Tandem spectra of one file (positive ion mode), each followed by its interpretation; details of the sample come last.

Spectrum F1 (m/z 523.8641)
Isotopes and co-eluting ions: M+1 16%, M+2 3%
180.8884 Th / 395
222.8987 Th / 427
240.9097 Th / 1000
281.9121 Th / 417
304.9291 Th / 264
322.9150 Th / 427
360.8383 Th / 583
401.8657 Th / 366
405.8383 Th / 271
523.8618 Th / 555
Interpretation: Reads as inorganic or metal-containing ion. Estimated probability 0.65. RT 20.0 min.

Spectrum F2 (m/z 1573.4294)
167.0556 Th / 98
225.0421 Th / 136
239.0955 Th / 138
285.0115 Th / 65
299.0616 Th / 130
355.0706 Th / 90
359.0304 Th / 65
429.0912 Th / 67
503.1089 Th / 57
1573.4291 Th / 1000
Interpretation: Reads as siloxane background ion. Estimated probability 0.95. RT 18.0 min.

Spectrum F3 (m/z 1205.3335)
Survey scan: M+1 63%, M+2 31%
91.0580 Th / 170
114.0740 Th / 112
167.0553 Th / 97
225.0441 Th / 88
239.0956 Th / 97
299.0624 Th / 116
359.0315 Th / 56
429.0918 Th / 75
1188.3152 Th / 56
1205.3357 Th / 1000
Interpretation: Reads as siloxane background ion. Estimated probability 0.95. RT 17.2 min.

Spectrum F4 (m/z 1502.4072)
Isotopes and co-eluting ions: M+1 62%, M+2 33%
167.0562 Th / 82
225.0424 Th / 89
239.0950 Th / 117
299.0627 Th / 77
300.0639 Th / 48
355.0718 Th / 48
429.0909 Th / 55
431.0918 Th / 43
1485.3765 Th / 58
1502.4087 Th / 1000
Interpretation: Reads as siloxane background ion. Estimated probability 0.95. RT 17.9 min.

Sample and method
Organism: Mus musculus
Mass spectrometer: Thermo Q Exactive HF hybrid Orbitrap
Study design: Murine pancreatic cancer cells were treated with the glutamine antagonist DON or vehicle and analysed by lipidomics. The study asks how broad glutamine antagonism changes membrane lipid levels in PDAC cells.
Run details: treatment: vehicle; material: Cultured cells; chromatography: HILIC; WatersTM CSH-C18 (2.1 x100 mm, 1.7 μm); vehicle: Vehicle
Title: Targeting Pancreatic Cancer Metabolic Dependencies through Glutamine Antagonism (Lipidomics mus musculus)
